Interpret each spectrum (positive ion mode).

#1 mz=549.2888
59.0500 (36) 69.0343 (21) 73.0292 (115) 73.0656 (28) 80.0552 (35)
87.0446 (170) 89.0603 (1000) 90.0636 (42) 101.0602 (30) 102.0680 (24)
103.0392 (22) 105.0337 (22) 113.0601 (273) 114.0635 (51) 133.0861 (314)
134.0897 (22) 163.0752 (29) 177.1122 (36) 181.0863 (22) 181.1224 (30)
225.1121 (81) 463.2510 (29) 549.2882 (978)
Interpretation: Low-mass fragments fit 113.0601 C6H9O2+, 89.0603 C4H9O2+, 87.0446 C4H7O2+, 73.0292 C3H5O2+. Often a marker: 89.0603 (polyethylene glycol unit); isomers are possible. Elutes at 370 s.

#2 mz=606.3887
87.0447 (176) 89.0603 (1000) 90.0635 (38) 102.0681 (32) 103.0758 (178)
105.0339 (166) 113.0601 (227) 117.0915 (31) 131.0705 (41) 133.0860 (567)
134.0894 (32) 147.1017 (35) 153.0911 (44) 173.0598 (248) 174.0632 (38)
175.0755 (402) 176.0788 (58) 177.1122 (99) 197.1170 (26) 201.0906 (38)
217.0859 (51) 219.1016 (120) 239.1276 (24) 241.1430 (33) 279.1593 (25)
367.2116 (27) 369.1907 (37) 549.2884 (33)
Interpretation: Low-mass fragments fit 113.0601 C6H9O2+, 103.0758 C5H11O2+, 89.0603 C4H9O2+, 87.0447 C4H7O2+. Often a marker: 89.0603 (polyethylene glycol unit); isomers are possible. Elutes at 378 s.

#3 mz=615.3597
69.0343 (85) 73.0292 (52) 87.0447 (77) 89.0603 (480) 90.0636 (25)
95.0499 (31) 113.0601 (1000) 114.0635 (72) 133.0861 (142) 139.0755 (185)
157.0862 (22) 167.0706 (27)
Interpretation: Low-mass fragments fit 113.0601 C6H9O2+, 89.0603 C4H9O2+, 87.0447 C4H7O2+, 73.0292 C3H5O2+, 69.0343 C4H5O+. Often a marker: 89.0603 (polyethylene glycol unit); isomers are possible. Elutes at 364 s.

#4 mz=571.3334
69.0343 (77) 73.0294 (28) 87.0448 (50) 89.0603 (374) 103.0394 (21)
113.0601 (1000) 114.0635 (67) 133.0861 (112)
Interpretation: Low-mass fragments fit 113.0601 C6H9O2+, 89.0603 C4H9O2+, 87.0448 C4H7O2+, 69.0343 C4H5O+. Often a marker: 89.0603 (polyethylene glycol unit); isomers are possible. Elutes at 375 s.

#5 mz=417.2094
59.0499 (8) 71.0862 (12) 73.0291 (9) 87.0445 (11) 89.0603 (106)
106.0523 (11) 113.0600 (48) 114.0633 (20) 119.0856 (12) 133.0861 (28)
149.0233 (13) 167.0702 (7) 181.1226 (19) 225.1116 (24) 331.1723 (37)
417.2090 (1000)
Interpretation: Low-mass fragments fit 119.0856 C9H11+, 113.0600 C6H9O2+, 89.0603 C4H9O2+, 87.0445 C4H7O2+, 73.0291 C3H5O2+, 71.0862 C5H11+, 59.0499 C3H7O+. Often a marker: 89.0603 (polyethylene glycol unit); isomers are possible. Elutes at 379 s.

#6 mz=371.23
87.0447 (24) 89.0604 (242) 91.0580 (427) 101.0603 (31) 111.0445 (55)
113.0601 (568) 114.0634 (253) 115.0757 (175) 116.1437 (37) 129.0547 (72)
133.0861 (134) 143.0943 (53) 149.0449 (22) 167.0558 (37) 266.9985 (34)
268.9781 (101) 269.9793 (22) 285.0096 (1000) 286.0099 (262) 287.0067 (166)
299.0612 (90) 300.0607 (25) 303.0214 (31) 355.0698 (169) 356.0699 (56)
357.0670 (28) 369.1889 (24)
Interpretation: Low-mass fragments fit 115.0757 C6H11O2+, 113.0601 C6H9O2+, 111.0445 C6H7O2+, 89.0604 C4H9O2+. Often a marker: 89.0604 (polyethylene glycol unit); isomers are possible. Elutes at 380 s.

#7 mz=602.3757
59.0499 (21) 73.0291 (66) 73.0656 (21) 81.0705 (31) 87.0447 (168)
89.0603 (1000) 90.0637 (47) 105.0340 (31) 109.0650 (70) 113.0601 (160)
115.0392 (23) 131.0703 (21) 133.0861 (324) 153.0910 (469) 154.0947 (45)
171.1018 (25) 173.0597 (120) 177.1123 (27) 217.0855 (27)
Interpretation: Low-mass fragments fit 113.0601 C6H9O2+, 109.0650 C7H9O+, 89.0603 C4H9O2+, 87.0447 C4H7O2+, 73.0291 C3H5O2+. Often a marker: 89.0603 (polyethylene glycol unit); isomers are possible. Elutes at 379 s.

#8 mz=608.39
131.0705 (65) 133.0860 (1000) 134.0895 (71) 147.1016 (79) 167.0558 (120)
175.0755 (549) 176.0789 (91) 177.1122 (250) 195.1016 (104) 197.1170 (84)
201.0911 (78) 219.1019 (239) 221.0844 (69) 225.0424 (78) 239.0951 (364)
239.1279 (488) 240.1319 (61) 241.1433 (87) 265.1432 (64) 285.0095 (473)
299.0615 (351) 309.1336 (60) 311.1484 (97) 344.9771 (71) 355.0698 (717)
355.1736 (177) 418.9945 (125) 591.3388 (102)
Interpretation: Reads as siloxane background ion. Elutes at 378 s.

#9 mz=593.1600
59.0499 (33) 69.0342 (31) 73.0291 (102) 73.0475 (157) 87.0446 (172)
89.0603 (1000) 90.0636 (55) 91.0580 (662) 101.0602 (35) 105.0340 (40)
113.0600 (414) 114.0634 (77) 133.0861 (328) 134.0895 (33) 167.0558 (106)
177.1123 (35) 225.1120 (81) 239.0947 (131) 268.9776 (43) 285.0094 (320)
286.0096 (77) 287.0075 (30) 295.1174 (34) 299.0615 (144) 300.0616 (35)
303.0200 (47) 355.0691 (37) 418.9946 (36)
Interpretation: Low-mass fragments fit 113.0600 C6H9O2+, 89.0603 C4H9O2+, 87.0446 C4H7O2+, 73.0291 C3H5O2+. Often a marker: 89.0603 (polyethylene glycol unit); isomers are possible. Elutes at 381 s.

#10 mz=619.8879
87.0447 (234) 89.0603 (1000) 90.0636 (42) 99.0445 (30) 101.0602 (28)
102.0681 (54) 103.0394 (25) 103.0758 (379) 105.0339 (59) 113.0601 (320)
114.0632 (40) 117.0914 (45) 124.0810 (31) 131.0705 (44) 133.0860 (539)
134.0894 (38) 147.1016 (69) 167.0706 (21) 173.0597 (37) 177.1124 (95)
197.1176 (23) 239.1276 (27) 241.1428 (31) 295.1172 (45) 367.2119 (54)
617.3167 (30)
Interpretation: Low-mass fragments fit 113.0601 C6H9O2+, 103.0758 C5H11O2+, 89.0603 C4H9O2+, 87.0447 C4H7O2+. Often a marker: 89.0603 (polyethylene glycol unit); isomers are possible. Elutes at 382 s.

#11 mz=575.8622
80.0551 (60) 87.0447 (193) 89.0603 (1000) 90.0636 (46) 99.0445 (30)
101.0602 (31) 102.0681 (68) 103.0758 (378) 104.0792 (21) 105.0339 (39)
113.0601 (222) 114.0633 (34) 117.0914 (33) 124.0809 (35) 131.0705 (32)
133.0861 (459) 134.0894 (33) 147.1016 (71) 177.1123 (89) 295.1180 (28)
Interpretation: Low-mass fragments fit 113.0601 C6H9O2+, 103.0758 C5H11O2+, 89.0603 C4H9O2+, 87.0447 C4H7O2+. Often a marker: 89.0603 (polyethylene glycol unit); isomers are possible. Elutes at 374 s.

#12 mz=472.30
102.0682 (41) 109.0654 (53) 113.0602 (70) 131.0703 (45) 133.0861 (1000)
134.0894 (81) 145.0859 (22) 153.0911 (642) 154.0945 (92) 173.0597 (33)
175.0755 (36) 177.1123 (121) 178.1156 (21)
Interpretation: Low-mass fragments fit 113.0602 C6H9O2+, 109.0654 C7H9O+. Elutes at 366 s.

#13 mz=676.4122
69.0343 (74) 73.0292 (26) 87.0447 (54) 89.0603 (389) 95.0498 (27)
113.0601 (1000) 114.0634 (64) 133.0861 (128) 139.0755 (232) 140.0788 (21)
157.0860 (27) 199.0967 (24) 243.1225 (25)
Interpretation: Low-mass fragments fit 113.0601 C6H9O2+, 89.0603 C4H9O2+, 87.0447 C4H7O2+, 69.0343 C4H5O+. Often a marker: 89.0603 (polyethylene glycol unit); isomers are possible. Elutes at 371 s.

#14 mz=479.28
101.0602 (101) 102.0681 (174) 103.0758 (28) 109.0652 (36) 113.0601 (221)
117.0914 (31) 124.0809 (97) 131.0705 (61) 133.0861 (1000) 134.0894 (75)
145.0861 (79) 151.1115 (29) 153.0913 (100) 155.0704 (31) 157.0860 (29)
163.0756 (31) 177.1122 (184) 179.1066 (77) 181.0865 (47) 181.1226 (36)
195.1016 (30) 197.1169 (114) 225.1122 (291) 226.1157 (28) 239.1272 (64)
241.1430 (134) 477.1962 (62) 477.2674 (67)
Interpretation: Low-mass fragments fit 113.0601 C6H9O2+, 101.0602 C5H9O2+. Elutes at 364 s.

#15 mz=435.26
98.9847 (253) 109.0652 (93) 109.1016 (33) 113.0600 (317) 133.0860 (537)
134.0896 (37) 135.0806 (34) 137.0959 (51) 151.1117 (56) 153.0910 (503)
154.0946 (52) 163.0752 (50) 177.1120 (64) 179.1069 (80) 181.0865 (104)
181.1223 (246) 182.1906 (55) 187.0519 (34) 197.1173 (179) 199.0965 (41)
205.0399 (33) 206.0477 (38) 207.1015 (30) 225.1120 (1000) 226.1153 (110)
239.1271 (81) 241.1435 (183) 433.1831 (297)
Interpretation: Low-mass fragments fit 113.0600 C6H9O2+, 109.0652 C7H9O+. Elutes at 380 s.

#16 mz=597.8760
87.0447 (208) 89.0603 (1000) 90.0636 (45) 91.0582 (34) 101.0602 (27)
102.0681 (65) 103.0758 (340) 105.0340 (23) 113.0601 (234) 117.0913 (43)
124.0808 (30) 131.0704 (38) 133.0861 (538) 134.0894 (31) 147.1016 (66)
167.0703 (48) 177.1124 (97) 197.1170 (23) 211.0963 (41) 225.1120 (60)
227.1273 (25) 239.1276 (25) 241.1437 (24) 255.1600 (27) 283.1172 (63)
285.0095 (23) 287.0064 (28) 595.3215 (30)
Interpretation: Low-mass fragments fit 113.0601 C6H9O2+, 103.0758 C5H11O2+, 89.0603 C4H9O2+, 87.0447 C4H7O2+. Often a marker: 89.0603 (polyethylene glycol unit); isomers are possible. Elutes at 377 s.

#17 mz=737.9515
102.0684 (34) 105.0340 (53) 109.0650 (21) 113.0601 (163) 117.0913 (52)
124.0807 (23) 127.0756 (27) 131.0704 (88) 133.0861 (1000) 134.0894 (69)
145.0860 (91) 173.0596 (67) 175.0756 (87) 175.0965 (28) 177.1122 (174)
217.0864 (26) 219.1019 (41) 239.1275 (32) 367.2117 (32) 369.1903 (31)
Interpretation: Low-mass fragments fit 117.0913 C6H13O2+, 113.0601 C6H9O2+. Elutes at 369 s.

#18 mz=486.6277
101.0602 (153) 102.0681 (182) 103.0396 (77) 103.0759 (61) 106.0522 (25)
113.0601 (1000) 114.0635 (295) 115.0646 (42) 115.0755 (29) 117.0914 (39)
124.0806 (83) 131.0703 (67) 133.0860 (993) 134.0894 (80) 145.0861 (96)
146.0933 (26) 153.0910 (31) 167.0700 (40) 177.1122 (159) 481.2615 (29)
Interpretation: Low-mass fragments fit 113.0601 C6H9O2+, 103.0759 C5H11O2+, 103.0396 C4H7O3+, 101.0602 C5H9O2+. Elutes at 368 s.

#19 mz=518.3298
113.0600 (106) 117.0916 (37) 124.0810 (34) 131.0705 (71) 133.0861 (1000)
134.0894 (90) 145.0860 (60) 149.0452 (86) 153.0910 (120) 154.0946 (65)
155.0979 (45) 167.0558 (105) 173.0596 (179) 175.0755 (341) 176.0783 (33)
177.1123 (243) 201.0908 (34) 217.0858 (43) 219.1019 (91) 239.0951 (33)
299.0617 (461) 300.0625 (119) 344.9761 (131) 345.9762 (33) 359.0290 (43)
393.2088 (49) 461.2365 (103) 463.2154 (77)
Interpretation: Low-mass fragments fit 149.0452 C5H9O5+, 113.0600 C6H9O2+. Elutes at 373 s.

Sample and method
Organism or sample type: Theonella swinhoei
Acquired on: Q Exactive
Preparation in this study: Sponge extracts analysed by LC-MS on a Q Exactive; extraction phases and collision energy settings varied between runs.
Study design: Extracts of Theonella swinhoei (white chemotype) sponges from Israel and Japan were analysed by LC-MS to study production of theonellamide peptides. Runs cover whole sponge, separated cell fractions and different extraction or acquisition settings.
Project: Theonella swinhoei (white chemotype)
